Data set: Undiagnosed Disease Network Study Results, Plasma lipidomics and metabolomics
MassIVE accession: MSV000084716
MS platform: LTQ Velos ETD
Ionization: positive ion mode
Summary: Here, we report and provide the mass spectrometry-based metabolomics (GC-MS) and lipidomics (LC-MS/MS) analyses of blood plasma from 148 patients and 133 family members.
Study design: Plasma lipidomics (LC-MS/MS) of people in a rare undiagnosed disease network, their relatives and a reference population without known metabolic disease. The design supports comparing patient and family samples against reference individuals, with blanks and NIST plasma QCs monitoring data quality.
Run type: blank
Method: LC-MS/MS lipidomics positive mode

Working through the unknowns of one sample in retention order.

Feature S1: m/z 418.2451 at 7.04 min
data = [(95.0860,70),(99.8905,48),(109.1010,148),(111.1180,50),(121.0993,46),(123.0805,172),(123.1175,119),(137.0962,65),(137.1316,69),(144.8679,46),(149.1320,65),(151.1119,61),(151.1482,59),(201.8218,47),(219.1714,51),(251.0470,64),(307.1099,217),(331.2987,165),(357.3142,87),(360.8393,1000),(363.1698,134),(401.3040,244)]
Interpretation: Small ions: 151.1482 C11H19+, 151.1119 C10H15O+, 137.0962 C9H13O+, 123.0805 C8H11O+, 109.1010 C8H13+, 95.0860 C7H11+. Formula: undetermined. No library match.

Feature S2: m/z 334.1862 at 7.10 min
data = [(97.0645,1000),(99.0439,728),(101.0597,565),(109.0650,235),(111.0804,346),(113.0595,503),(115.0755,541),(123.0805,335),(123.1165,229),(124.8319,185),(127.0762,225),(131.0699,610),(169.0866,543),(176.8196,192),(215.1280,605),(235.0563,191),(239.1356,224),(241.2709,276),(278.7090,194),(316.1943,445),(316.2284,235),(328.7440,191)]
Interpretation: Small ions: 131.0699 C6H11O3+, 123.1165 C9H15+, 123.0805 C8H11O+, 115.0755 C6H11O2+, 113.0595 C6H9O2+, 111.0804 C7H11O+, 109.0650 C7H9O+, 101.0597 C5H9O2+, 99.0439 C5H7O2+, 97.0645 C6H9O+. Formula: undetermined. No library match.

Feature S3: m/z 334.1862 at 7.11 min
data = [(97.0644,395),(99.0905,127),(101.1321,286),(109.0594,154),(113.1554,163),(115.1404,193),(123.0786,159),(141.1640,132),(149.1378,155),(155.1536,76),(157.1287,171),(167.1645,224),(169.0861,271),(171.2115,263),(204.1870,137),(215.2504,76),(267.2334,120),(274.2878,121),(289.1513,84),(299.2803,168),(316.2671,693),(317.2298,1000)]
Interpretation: Small ions: 169.0861 C9H13O3+, 141.1640 C10H21+, 101.1321 C7H17+, 97.0644 C6H9O+. Formula: undetermined. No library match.

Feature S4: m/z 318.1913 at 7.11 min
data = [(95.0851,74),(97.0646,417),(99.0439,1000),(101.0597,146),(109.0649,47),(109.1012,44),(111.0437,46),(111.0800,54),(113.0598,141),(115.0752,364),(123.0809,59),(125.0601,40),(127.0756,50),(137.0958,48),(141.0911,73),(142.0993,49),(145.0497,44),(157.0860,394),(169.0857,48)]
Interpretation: Small ions: 157.0860 C8H13O3+, 141.0911 C8H13O2+, 123.0809 C8H11O+, 115.0752 C6H11O2+, 113.0598 C6H9O2+, 111.0800 C7H11O+, 101.0597 C5H9O2+, 99.0439 C5H7O2+, 97.0646 C6H9O+. Formula: undetermined. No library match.

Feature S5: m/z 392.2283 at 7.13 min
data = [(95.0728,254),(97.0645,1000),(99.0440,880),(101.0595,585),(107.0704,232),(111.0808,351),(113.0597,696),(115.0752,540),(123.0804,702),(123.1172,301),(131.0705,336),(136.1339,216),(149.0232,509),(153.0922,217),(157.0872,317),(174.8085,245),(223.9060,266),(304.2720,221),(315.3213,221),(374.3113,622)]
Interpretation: Small ions: 131.0705 C6H11O3+, 123.1172 C9H15+, 123.0804 C8H11O+, 115.0752 C6H11O2+, 113.0597 C6H9O2+, 111.0808 C7H11O+, 107.0704 C4H11O3+, 101.0595 C5H9O2+, 99.0440 C5H7O2+, 97.0645 C6H9O+. Formula: undetermined. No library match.

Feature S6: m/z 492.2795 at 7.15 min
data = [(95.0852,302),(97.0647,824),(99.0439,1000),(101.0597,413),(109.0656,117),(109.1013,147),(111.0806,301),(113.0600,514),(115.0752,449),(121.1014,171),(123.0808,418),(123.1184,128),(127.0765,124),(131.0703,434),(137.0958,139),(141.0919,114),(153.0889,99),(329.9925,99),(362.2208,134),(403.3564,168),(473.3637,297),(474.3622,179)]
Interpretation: Small ions: 137.0958 C9H13O+, 131.0703 C6H11O3+, 123.0808 C8H11O+, 121.1014 C9H13+, 115.0752 C6H11O2+, 113.0600 C6H9O2+, 111.0806 C7H11O+, 109.1013 C8H13+, 101.0597 C5H9O2+, 99.0439 C5H7O2+, 97.0647 C6H9O+, 95.0852 C7H11+. Formula: undetermined. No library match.

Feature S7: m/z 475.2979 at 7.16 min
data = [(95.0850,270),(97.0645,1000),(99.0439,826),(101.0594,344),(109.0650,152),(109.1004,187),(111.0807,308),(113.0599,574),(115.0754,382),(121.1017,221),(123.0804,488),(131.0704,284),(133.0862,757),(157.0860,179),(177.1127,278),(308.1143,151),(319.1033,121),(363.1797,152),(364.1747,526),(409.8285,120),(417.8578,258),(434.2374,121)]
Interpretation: Small ions: 157.0860 C8H13O3+, 133.0862 C6H13O3+, 131.0704 C6H11O3+, 123.0804 C8H11O+, 121.1017 C9H13+, 115.0754 C6H11O2+, 113.0599 C6H9O2+, 111.0807 C7H11O+, 109.0650 C7H9O+, 101.0594 C5H9O2+, 99.0439 C5H7O2+, 97.0645 C6H9O+. Formula: undetermined. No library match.

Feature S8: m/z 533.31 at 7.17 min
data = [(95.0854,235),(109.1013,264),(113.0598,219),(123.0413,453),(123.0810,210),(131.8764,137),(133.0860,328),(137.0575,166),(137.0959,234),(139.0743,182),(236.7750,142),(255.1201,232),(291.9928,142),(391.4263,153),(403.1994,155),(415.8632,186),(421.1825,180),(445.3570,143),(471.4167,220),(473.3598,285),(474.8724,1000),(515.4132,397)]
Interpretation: Small ions: 137.0959 C9H13O+, 133.0860 C6H13O3+, 113.0598 C6H9O2+, 109.1013 C8H13+, 95.0854 C7H11+. Formula: undetermined. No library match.

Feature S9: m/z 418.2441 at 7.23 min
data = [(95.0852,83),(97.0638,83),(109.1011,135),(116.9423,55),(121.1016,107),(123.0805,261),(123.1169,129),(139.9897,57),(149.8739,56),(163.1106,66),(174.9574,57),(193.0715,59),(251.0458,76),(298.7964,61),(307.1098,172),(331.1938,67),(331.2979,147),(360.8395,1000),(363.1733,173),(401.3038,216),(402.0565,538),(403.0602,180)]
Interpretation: Small ions: 123.1169 C9H15+, 123.0805 C8H11O+, 121.1016 C9H13+, 109.1011 C8H13+, 95.0852 C7H11+. Formula: undetermined. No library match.

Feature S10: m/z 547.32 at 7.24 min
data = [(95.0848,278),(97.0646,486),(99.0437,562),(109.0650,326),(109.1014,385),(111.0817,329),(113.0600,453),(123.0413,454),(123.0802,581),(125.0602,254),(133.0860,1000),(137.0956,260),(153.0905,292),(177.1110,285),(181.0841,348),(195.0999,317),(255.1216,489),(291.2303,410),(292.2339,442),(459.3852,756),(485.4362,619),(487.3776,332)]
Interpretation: Small ions: 133.0860 C6H13O3+, 125.0602 C7H9O2+, 123.0802 C8H11O+, 113.0600 C6H9O2+, 109.1014 C8H13+, 109.0650 C7H9O+, 99.0437 C5H7O2+, 97.0646 C6H9O+. Formula: undetermined. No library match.

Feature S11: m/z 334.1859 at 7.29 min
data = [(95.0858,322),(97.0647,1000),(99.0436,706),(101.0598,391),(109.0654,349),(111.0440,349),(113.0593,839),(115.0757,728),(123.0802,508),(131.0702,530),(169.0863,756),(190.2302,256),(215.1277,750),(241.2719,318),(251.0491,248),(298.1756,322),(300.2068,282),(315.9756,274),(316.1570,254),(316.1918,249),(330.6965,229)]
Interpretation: Small ions: 169.0863 C9H13O3+, 131.0702 C6H11O3+, 123.0802 C8H11O+, 115.0757 C6H11O2+, 113.0593 C6H9O2+, 111.0440 C6H7O2+, 101.0598 C5H9O2+, 99.0436 C5H7O2+, 97.0647 C6H9O+, 95.0858 C7H11+. Formula: undetermined. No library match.

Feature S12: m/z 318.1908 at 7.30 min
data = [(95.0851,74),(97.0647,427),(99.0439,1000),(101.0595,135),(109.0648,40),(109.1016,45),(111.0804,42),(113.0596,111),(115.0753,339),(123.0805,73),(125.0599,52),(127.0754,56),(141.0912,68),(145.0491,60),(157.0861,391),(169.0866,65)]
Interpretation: Small ions: 157.0861 C8H13O3+, 141.0912 C8H13O2+, 127.0754 C7H11O2+, 125.0599 C7H9O2+, 123.0805 C8H11O+, 115.0753 C6H11O2+, 113.0596 C6H9O2+, 101.0595 C5H9O2+, 99.0439 C5H7O2+, 97.0647 C6H9O+, 95.0851 C7H11+. Formula: undetermined. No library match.

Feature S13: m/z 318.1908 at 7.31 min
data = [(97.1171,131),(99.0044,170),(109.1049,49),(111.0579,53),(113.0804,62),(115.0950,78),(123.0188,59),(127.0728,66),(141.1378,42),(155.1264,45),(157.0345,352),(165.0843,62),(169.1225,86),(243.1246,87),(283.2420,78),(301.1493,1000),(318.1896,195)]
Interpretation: Small ions: 169.1225 C10H17O2+, 123.0188 C5H3N2O2+. Formula: undetermined. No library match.

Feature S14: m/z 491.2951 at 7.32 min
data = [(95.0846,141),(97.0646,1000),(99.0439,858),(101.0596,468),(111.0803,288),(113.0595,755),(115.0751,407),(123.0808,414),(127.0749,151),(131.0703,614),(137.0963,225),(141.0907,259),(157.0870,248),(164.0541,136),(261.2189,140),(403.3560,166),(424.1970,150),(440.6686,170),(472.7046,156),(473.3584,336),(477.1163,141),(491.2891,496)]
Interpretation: Small ions: 141.0907 C8H13O2+, 137.0963 C9H13O+, 131.0703 C6H11O3+, 127.0749 C7H11O2+, 123.0808 C8H11O+, 115.0751 C6H11O2+, 113.0595 C6H9O2+, 111.0803 C7H11O+, 101.0596 C5H9O2+, 99.0439 C5H7O2+, 97.0646 C6H9O+. Formula: undetermined. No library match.

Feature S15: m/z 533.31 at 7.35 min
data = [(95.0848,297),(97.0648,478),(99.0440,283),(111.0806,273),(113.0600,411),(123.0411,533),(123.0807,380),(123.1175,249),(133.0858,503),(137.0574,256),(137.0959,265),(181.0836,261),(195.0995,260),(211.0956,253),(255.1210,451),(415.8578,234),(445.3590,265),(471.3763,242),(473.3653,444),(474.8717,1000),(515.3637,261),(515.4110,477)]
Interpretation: Small ions: 137.0959 C9H13O+, 133.0858 C6H13O3+, 123.0807 C8H11O+, 113.0600 C6H9O2+, 111.0806 C7H11O+, 99.0440 C5H7O2+, 97.0648 C6H9O+. Formula: undetermined. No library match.

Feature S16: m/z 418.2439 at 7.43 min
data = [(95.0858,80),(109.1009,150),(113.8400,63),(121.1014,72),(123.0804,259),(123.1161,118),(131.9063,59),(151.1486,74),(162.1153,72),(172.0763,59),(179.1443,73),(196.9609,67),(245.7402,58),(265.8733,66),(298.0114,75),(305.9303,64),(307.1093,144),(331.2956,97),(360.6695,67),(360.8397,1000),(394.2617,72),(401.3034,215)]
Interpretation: Small ions: 151.1486 C11H19+, 123.0804 C8H11O+, 121.1014 C9H13+, 109.1009 C8H13+, 95.0858 C7H11+. Formula: undetermined. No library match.

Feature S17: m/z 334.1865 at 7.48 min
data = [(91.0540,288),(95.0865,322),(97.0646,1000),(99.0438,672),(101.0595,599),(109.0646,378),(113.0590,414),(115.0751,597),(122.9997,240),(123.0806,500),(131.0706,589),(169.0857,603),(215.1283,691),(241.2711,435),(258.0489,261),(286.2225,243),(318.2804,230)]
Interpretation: Small ions: 131.0706 C6H11O3+, 123.0806 C8H11O+, 115.0751 C6H11O2+, 109.0646 C7H9O+, 101.0595 C5H9O2+, 99.0438 C5H7O2+, 97.0646 C6H9O+, 91.0540 C7H7+. Formula: undetermined. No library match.

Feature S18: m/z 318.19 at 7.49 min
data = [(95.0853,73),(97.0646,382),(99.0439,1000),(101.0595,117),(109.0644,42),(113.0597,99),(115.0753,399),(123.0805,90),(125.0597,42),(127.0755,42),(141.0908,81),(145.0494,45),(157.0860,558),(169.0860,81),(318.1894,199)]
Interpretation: Small ions: 169.0860 C9H13O3+, 157.0860 C8H13O3+, 141.0908 C8H13O2+, 123.0805 C8H11O+, 115.0753 C6H11O2+, 113.0597 C6H9O2+, 101.0595 C5H9O2+, 99.0439 C5H7O2+, 97.0646 C6H9O+, 95.0853 C7H11+. Formula: undetermined. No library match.

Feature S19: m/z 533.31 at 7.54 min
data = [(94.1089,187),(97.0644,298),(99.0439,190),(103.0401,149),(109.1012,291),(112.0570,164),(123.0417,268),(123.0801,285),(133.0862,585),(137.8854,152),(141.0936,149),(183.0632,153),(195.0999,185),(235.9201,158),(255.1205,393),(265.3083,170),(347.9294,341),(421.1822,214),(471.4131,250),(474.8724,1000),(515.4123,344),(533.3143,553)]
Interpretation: Small ions: 133.0862 C6H13O3+, 123.0801 C8H11O+, 109.1012 C8H13+, 99.0439 C5H7O2+, 97.0644 C6H9O+. Formula: undetermined. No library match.

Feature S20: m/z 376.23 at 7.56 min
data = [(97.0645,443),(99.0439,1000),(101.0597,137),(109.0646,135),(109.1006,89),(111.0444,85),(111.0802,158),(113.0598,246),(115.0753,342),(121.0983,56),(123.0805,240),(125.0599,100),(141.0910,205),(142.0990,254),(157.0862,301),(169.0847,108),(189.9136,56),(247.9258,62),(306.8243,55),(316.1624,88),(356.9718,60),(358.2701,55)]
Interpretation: Small ions: 157.0862 C8H13O3+, 141.0910 C8H13O2+, 125.0599 C7H9O2+, 123.0805 C8H11O+, 115.0753 C6H11O2+, 113.0598 C6H9O2+, 111.0802 C7H11O+, 111.0444 C6H7O2+, 109.0646 C7H9O+, 101.0597 C5H9O2+, 99.0439 C5H7O2+, 97.0645 C6H9O+. Formula: undetermined. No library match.

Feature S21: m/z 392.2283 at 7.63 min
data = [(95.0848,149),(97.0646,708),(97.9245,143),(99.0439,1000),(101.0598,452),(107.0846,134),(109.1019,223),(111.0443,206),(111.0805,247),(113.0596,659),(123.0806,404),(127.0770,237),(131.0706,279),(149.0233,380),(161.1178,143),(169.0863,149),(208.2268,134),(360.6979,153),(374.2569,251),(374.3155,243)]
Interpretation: Small ions: 169.0863 C9H13O3+, 131.0706 C6H11O3+, 123.0806 C8H11O+, 113.0596 C6H9O2+, 111.0805 C7H11O+, 111.0443 C6H7O2+, 101.0598 C5H9O2+, 99.0439 C5H7O2+, 97.0646 C6H9O+. Formula: undetermined. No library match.

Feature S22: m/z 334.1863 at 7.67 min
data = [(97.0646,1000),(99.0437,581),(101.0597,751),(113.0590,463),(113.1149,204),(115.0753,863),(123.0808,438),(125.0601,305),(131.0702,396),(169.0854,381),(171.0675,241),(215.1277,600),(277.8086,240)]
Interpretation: Small ions: 131.0702 C6H11O3+, 125.0601 C7H9O2+, 123.0808 C8H11O+, 115.0753 C6H11O2+, 101.0597 C5H9O2+, 99.0437 C5H7O2+, 97.0646 C6H9O+. Formula: undetermined. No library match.
